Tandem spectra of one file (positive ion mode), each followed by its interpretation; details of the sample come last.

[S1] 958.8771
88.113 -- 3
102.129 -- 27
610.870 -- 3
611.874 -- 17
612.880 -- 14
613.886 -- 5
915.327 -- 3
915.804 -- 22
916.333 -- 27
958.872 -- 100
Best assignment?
The ion is C61H116NO6+. A better scan would help confirm this. RT = 630 s

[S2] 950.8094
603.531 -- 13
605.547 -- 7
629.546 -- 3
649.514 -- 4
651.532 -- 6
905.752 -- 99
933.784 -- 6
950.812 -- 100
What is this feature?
Likely formula C61H104O6 ([M+NH4]+, ion C61H108NO6+). Likely class: Glycerolipids. A better scan would help confirm this. Estimated probability 0.86. RT = 632 s

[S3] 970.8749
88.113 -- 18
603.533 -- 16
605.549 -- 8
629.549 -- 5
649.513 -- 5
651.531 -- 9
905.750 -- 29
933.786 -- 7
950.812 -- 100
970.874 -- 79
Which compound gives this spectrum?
Main product ions: 605.549 C39H73O4+, 603.533 C39H71O4+. Ion formula probably C62H116NO6+. Some main peaks are unassigned, so the spectrum may be mixed. RT = 632 s

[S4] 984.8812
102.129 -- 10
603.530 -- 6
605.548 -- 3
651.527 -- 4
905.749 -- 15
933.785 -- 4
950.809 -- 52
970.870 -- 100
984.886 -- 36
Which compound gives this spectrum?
Ion formula probably C63H116NO6+. The selected precursor is its M+2 isotope peak. RT = 633 s

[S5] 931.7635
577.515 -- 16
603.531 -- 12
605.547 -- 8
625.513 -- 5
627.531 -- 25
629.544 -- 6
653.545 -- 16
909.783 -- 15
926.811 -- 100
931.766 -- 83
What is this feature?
The ion is C59H104NaO6+. This ion alone may not settle the call. RT = 635 s

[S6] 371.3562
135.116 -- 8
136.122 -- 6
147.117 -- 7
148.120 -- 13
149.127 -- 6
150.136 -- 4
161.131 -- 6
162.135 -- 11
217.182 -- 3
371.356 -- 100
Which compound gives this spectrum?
Fragments with one fitting formula: 147.117 C11H15+. RT = 636 s

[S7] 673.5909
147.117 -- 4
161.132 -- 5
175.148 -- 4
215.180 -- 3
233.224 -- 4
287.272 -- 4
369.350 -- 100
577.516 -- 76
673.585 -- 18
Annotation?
Likely the lipid CE 20:4 (C47H76O2, [M+H]+). Estimated probability 0.77. RT = 638 s

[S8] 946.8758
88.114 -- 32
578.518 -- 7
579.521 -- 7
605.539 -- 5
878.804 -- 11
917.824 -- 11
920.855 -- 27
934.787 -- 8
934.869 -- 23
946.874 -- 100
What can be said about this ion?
Ion formula probably C60H116NO6+. A better scan would help confirm this. RT = 640 s

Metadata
Organism or sample type: Homo sapiens
Run details: material: plasma
Study: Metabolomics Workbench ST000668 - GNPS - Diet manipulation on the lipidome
